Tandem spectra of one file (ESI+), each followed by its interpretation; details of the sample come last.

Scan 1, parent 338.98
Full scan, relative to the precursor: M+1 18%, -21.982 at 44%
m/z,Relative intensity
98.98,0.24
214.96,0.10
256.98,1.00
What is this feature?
Reads as inorganic or metal-containing ion. It comes off at 241 s.

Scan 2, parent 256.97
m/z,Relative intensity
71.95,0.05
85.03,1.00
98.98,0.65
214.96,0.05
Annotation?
Reads as inorganic or metal-containing ion. This scan alone may not settle the call. It comes off at 259 s.

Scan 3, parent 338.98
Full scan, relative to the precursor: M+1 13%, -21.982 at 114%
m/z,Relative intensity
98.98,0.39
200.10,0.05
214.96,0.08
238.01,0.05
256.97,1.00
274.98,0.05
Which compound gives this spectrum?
Reads as inorganic or metal-containing ion. It comes off at 234 s.

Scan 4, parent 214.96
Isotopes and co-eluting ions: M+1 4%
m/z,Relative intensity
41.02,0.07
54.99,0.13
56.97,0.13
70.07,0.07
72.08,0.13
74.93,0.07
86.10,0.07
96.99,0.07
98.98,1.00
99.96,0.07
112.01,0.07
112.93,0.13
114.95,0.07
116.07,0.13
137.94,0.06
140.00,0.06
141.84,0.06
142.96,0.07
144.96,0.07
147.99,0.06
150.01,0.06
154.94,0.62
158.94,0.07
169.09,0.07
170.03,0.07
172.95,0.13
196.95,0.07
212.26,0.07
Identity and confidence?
Reads as inorganic or metal-containing ion. This scan alone may not settle the call. It comes off at 252 s.

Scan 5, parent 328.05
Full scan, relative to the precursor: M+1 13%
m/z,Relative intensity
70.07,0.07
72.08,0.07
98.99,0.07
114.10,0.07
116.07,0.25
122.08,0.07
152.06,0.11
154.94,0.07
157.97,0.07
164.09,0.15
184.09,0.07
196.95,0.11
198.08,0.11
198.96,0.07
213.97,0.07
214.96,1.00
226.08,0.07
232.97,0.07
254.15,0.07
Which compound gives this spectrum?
Reads as inorganic or metal-containing ion. This scan alone may not settle the call. It comes off at 250 s.

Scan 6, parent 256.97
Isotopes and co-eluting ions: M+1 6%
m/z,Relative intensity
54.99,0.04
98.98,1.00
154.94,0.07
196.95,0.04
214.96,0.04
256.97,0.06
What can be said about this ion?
Reads as inorganic or metal-containing ion. It comes off at 252 s.

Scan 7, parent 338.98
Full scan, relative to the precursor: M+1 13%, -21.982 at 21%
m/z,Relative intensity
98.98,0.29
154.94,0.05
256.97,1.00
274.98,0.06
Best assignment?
Reads as inorganic or metal-containing ion. It comes off at 248 s.

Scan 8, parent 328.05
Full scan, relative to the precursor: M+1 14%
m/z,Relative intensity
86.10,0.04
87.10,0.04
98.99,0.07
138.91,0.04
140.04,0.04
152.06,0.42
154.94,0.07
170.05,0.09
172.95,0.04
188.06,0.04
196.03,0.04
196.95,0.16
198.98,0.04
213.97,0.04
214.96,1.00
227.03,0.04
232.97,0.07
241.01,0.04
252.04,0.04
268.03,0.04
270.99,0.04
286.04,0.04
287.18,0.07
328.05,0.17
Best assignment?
Reads as inorganic or metal-containing ion. This scan alone may not settle the call. It comes off at 246 s.

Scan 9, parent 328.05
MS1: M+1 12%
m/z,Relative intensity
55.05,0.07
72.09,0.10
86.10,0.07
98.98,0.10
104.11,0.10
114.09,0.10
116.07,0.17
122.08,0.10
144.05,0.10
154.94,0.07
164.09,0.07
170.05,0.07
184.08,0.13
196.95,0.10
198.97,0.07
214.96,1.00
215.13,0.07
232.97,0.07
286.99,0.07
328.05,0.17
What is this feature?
Reads as inorganic or metal-containing ion. This scan alone may not settle the call. It comes off at 251 s.

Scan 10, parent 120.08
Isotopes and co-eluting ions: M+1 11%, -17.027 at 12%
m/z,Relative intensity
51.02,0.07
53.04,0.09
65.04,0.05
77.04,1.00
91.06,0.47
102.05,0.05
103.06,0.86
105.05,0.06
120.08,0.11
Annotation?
Best ion formula, uncertain: C5H14NS+. The call may need more than this one scan. It comes off at 239 s.

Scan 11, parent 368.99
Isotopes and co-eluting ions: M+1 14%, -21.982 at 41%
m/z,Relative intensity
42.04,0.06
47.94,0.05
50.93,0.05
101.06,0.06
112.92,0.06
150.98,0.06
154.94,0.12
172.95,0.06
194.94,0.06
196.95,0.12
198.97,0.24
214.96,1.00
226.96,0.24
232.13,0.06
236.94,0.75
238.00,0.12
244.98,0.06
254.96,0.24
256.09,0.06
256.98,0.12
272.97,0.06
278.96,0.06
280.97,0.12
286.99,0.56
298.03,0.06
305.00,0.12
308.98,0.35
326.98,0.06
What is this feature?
Reads as inorganic or metal-containing ion. This scan alone may not settle the call. It comes off at 233 s.

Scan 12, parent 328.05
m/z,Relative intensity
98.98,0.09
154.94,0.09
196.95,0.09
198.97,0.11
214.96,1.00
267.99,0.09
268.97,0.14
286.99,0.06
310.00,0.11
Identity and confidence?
Reads as inorganic or metal-containing ion. This scan alone may not settle the call. It comes off at 241 s.

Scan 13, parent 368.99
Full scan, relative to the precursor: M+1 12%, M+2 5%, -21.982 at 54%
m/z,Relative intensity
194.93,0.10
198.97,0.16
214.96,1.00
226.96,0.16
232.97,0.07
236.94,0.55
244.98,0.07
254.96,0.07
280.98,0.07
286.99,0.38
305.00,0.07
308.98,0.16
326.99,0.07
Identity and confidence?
Reads as inorganic or metal-containing ion. It comes off at 231 s.

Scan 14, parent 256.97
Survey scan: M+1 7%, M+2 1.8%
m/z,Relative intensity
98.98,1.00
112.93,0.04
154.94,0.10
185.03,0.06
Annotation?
Reads as inorganic or metal-containing ion. It comes off at 231 s.

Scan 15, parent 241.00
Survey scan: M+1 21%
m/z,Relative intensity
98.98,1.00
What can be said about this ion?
Reads as inorganic or metal-containing ion. It comes off at 252 s.

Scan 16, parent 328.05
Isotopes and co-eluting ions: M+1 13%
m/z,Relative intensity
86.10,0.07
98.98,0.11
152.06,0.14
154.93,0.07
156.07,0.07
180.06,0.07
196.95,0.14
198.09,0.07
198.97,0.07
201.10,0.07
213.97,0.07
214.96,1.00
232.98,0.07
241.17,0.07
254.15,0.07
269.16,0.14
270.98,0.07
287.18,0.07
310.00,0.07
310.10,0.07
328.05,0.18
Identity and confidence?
Reads as inorganic or metal-containing ion. This scan alone may not settle the call. It comes off at 242 s.

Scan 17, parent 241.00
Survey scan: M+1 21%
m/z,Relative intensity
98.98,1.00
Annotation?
Reads as inorganic or metal-containing ion. It comes off at 248 s.

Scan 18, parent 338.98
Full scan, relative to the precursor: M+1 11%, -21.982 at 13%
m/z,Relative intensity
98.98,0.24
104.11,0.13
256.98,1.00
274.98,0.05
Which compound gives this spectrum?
Reads as inorganic or metal-containing ion. It comes off at 259 s.

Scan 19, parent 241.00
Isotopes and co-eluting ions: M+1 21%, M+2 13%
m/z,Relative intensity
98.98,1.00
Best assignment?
Reads as inorganic or metal-containing ion. It comes off at 259 s.

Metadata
Organism or sample type: Homo sapiens
Mass spectrometer: ABI Sciex 6600 TripleTOF
Sample: material: breast cancer cells; genotype: wild type; strain: MCF-7; chromatography: Reversed phase; ACQUITY UPLC BEH Amide (100 x 2.1mm,1.7um)
Dataset: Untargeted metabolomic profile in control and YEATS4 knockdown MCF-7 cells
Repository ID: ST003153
